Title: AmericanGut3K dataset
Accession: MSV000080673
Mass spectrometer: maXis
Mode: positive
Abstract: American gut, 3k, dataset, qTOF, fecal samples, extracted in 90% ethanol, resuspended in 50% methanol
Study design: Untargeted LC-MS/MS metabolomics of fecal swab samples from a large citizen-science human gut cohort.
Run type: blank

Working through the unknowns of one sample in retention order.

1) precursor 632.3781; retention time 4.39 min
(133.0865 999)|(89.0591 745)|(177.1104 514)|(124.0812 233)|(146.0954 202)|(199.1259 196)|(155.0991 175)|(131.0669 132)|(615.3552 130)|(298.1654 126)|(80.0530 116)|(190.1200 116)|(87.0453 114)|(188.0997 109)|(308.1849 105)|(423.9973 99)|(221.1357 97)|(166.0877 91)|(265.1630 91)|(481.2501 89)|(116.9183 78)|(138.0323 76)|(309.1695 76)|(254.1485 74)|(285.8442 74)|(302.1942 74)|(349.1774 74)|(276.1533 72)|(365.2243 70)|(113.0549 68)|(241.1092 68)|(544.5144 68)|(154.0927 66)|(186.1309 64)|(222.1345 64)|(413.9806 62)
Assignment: By mass alone: 146.0954 C10H12N+, 133.0865 C6H13O3+, 89.0591 C4H9O2+.

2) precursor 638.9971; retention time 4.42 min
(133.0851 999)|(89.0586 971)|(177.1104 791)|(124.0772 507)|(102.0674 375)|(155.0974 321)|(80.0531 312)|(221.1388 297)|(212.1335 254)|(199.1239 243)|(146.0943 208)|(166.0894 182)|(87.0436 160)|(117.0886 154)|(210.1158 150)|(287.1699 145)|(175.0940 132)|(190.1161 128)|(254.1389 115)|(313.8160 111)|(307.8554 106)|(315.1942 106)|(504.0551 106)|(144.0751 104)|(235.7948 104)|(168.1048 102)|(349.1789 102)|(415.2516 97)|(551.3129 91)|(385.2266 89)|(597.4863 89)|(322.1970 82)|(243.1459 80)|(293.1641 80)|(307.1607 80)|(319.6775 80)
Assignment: By mass alone: 89.0586 C4H9O2+, 87.0436 C4H7O2+.

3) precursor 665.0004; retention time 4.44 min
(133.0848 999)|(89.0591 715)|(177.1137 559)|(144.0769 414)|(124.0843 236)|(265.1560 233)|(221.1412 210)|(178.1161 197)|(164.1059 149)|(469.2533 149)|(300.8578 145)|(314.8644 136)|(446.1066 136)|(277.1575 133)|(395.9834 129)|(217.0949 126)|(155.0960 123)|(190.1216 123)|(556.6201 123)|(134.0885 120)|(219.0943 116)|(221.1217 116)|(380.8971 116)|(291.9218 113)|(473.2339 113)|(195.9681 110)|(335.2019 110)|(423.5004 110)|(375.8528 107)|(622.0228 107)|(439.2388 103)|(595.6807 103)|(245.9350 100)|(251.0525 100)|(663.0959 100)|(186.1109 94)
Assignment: By mass alone: 89.0591 C4H9O2+.

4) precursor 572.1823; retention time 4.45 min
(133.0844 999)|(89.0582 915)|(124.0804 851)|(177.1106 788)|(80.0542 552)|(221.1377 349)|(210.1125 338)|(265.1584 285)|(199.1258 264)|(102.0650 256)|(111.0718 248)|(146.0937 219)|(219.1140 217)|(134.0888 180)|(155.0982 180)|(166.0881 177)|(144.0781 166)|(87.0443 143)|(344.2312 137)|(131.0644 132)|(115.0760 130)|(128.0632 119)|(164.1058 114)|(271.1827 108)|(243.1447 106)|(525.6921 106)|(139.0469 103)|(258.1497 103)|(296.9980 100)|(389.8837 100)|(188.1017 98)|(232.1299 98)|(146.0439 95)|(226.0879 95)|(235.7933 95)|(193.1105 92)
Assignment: By mass alone: 115.0760 C6H11O2+, 102.0650 C3H8N3O+, 87.0443 C4H7O2+.

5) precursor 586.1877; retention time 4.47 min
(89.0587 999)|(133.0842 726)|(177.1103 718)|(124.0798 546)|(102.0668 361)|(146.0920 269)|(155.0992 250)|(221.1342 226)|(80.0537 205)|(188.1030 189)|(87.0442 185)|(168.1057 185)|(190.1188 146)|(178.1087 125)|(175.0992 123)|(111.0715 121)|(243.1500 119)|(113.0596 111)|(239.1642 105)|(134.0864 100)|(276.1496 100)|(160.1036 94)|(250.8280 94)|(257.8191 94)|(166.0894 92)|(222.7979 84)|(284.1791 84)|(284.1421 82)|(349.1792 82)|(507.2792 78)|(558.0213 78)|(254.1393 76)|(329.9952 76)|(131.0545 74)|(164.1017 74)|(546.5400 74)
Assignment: By mass alone: 89.0587 C4H9O2+, 87.0442 C4H7O2+.

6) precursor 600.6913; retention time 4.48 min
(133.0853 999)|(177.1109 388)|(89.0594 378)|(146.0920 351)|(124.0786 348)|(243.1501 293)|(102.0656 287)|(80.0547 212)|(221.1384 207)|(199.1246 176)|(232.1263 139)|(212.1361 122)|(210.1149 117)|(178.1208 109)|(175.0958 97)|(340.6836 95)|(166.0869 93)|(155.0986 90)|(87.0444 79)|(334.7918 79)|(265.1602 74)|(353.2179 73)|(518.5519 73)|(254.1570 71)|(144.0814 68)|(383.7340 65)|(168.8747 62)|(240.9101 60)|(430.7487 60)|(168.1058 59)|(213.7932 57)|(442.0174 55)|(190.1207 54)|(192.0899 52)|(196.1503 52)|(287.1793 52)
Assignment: By mass alone: 166.0869 C9H12NO2+, 144.0814 C10H10N+, 102.0656 C3H8N3O+, 89.0594 C4H9O2+, 87.0444 C4H7O2+.

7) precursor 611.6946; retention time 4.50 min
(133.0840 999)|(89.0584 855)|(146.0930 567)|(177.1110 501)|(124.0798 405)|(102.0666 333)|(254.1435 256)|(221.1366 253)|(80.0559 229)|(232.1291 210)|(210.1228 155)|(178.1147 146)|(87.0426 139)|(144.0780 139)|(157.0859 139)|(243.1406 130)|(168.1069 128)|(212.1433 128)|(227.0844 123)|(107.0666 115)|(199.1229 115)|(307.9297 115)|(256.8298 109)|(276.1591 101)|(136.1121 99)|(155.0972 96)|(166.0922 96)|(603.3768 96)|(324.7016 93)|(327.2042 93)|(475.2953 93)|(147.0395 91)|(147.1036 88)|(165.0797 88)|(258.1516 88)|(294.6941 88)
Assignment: By mass alone: 157.0859 C8H13O3+, 136.1121 C9H14N+.

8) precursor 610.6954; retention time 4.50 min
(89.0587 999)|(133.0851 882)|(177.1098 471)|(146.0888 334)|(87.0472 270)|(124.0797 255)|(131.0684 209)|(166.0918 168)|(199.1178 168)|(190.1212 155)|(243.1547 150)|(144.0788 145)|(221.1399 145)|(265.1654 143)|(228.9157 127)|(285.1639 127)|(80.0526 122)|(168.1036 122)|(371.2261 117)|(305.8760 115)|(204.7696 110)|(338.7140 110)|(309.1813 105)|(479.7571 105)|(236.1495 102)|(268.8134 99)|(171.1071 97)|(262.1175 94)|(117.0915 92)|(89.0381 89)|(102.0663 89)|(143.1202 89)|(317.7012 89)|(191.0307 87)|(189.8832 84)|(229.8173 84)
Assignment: By mass alone: 117.0915 C6H13O2+, 89.0587 C4H9O2+, 89.0381 C7H5+.

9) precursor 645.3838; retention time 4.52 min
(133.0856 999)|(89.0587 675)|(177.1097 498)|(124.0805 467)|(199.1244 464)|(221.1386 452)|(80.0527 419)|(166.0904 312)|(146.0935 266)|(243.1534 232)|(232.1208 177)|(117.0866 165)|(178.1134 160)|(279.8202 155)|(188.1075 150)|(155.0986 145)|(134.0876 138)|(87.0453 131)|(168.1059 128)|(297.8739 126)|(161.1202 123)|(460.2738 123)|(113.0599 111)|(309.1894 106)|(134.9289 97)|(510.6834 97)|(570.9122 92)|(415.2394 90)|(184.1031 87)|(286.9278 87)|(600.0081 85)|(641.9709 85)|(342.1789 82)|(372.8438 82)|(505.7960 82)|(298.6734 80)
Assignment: By mass alone: 113.0599 C6H9O2+, 89.0587 C4H9O2+.

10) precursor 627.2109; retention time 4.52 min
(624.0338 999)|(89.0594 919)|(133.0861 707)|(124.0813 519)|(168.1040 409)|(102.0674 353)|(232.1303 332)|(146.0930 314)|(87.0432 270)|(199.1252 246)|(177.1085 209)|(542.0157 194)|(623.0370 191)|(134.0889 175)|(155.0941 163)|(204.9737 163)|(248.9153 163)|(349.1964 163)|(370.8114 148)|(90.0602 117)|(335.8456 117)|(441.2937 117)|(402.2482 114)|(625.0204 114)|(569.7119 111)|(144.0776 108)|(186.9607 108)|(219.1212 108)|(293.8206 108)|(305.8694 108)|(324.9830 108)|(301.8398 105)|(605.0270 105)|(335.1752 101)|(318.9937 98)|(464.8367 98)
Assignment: By mass alone: 133.0861 C6H13O3+, 89.0594 C4H9O2+, 87.0432 C4H7O2+.
